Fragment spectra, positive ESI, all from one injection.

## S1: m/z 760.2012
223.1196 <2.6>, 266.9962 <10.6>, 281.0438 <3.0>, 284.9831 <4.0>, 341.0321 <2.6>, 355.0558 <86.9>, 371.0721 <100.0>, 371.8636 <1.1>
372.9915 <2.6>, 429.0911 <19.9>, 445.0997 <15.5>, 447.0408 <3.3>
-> Likely siloxane background ion. A better scan would help confirm this. Estimated probability 0.93. Elutes at 1081 s.

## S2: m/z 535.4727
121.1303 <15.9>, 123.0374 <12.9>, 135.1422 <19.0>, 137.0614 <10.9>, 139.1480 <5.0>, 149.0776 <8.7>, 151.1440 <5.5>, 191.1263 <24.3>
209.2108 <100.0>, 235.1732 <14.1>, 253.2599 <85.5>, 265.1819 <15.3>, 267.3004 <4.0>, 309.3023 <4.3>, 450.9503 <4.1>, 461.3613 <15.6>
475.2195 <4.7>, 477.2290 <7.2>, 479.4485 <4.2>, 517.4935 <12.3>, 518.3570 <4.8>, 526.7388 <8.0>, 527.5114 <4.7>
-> The ion is C34H63O4+. A better scan would help confirm this. Elutes at 1082 s.

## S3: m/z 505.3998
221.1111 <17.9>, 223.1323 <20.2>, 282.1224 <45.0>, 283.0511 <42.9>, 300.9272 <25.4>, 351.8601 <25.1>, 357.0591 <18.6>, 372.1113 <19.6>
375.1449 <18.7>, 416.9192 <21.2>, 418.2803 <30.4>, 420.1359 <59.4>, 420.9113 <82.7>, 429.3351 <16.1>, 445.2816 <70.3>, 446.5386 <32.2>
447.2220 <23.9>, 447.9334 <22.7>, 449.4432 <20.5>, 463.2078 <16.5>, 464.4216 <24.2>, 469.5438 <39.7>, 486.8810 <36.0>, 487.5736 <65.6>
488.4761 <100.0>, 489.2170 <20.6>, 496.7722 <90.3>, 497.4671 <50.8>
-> Best ion formula, uncertain: C30H53N2O4+. A better scan would help confirm this. Some main peaks are unassigned, so the spectrum may be mixed. Elutes at 1074 s.

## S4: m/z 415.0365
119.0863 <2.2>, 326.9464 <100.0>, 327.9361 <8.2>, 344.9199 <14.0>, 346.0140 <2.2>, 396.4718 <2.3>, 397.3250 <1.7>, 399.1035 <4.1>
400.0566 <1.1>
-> Likely inorganic or metal-containing ion. A better scan would help confirm this. Estimated probability 0.78. Elutes at 1120 s.

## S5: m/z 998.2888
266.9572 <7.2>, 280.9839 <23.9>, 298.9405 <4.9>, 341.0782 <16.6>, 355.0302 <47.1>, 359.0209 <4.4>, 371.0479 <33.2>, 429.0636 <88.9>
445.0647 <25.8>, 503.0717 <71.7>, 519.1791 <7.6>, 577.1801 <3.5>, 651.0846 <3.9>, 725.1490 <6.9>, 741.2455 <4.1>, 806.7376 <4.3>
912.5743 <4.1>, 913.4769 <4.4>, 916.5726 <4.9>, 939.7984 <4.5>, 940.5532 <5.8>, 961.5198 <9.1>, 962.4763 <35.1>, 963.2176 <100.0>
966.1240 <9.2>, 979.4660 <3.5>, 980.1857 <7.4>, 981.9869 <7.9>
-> Likely siloxane background ion. A better scan would help confirm this. Estimated probability 0.93. Elutes at 1148 s.

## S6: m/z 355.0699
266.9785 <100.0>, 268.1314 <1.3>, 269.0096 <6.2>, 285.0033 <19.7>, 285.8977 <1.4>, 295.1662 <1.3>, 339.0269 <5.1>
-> Likely inorganic or metal-containing ion. A better scan would help confirm this. Estimated probability 0.78. Elutes at 1135 s.

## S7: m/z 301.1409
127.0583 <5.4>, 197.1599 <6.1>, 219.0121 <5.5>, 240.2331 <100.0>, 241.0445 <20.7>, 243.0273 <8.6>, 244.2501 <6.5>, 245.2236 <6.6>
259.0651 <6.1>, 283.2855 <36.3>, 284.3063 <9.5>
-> The ion is C16H22NaO4+. This ion alone may not settle the call. Elutes at 1078 s.

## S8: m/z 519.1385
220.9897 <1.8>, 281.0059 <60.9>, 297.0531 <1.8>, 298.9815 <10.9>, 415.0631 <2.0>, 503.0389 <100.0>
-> Likely siloxane background ion. A better scan would help confirm this. Estimated probability 0.93. Elutes at 1124 s.

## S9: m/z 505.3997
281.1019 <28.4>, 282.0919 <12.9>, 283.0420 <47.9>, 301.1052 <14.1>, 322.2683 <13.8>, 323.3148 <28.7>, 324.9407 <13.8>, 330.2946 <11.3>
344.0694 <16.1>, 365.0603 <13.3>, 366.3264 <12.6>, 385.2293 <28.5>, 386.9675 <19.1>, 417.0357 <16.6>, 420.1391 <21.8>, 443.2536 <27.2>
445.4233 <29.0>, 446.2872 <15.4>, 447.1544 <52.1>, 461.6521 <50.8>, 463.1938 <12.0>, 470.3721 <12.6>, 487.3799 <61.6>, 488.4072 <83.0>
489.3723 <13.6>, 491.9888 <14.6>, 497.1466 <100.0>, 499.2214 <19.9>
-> Best ion formula, uncertain: C30H53N2O4+. A better scan would help confirm this. Some main peaks are unassigned, so the spectrum may be mixed. Elutes at 1150 s.

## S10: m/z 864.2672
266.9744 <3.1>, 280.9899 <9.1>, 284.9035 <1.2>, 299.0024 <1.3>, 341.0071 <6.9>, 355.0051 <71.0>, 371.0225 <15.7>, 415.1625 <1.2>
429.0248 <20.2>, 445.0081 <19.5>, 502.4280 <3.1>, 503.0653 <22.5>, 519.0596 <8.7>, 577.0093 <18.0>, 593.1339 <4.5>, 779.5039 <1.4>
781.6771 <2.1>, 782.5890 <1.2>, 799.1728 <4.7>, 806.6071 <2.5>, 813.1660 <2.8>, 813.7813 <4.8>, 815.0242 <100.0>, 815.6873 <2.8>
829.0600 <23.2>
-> Likely siloxane background ion. A better scan would help confirm this. Estimated probability 0.93. Elutes at 1140 s.

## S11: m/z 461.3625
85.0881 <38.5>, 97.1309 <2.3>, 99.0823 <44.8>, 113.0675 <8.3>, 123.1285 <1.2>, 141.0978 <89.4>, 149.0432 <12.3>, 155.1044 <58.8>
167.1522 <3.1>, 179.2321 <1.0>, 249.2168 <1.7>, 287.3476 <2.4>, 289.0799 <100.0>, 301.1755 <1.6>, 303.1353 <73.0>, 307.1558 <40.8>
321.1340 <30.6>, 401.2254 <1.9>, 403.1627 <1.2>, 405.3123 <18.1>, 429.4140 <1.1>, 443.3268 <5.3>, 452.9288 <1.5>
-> The ion is C29H49O4+. A better scan would help confirm this. Some main peaks are unassigned, so the spectrum may be mixed. Elutes at 1093 s.

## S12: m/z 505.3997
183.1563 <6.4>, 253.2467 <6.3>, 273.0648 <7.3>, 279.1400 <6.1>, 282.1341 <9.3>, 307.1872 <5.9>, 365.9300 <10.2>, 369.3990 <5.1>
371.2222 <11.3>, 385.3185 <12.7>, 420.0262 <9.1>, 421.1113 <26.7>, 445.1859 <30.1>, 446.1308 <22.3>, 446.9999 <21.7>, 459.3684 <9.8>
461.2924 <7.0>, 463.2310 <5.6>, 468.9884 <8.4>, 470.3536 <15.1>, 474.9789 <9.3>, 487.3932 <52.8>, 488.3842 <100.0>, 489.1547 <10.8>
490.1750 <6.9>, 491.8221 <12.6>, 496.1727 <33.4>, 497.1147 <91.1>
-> Best ion formula, uncertain: C30H53N2O4+. A better scan would help confirm this. Some main peaks are unassigned, so the spectrum may be mixed. Elutes at 1104 s.

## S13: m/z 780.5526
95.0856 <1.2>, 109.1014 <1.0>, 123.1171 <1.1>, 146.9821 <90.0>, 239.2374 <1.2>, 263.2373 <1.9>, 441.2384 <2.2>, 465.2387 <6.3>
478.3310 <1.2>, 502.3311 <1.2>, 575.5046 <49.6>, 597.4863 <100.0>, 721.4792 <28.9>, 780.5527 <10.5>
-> C42H80NNaO8P+; most likely C42H80NO8P as [M+Na]+. No structure assigned. Estimated probability 0.83. Elutes at 1137 s.
Peak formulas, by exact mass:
m/z 146.9821 C2H5NaO4P+
m/z 465.2387 C23H39NaO6P+
m/z 575.5046 C37H67O4+
m/z 721.4792 C39H71NaO8P+ loss of C3H9N
m/z 780.5527 C42H80NNaO8P+ (precursor)

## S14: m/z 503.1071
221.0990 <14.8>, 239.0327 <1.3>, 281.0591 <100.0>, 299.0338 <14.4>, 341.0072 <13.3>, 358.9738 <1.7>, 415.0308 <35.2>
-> Likely siloxane background ion. A better scan would help confirm this. Estimated probability 0.93. Elutes at 1122 s.

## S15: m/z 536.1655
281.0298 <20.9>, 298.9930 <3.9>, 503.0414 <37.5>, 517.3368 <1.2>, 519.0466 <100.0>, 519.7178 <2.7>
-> Likely siloxane background ion. A better scan would help confirm this. Estimated probability 0.93. Elutes at 1135 s.

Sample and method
Instrument: LTQ Velos ETD
Run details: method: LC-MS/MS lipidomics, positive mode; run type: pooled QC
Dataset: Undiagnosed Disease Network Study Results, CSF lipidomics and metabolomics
